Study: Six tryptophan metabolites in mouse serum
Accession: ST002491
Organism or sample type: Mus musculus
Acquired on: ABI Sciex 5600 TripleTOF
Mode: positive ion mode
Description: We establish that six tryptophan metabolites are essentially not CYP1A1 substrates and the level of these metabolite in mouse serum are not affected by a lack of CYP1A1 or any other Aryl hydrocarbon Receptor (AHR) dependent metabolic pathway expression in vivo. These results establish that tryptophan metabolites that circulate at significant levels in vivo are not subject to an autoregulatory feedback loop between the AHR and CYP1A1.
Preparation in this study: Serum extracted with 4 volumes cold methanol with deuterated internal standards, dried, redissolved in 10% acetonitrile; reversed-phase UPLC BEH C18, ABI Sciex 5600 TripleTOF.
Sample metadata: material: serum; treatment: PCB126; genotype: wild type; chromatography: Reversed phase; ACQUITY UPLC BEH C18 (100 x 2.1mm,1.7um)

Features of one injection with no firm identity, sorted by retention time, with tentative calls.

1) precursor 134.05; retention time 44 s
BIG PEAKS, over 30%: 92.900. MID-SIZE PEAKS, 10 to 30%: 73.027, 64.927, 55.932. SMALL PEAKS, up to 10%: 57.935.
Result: Reads as inorganic or metal-containing ion. Confidence 0.80.

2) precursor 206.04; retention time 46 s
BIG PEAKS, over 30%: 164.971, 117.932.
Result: Reads as inorganic or metal-containing ion. This scan alone may not settle the call. Confidence 0.78.

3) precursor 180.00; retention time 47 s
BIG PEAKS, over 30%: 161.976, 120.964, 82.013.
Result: Reads as inorganic or metal-containing ion. Confidence 0.80.

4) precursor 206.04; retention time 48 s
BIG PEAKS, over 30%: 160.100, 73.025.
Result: Reads as inorganic or metal-containing ion. This scan alone may not settle the call. Confidence 0.78.

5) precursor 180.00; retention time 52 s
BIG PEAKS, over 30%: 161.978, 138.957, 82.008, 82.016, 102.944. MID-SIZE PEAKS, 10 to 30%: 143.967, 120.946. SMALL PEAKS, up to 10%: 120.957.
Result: Reads as inorganic or metal-containing ion. This scan alone may not settle the call. Confidence 0.78.

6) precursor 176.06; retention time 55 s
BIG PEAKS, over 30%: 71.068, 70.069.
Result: Reads as inorganic or metal-containing ion. This scan alone may not settle the call. Confidence 0.78.

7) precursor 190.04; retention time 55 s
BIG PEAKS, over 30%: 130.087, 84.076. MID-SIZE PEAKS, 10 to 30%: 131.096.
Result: Reads as inorganic or metal-containing ion. This scan alone may not settle the call. Confidence 0.78.

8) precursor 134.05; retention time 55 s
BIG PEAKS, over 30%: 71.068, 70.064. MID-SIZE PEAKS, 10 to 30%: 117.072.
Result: Reads as inorganic or metal-containing ion. This scan alone may not settle the call. Confidence 0.78.
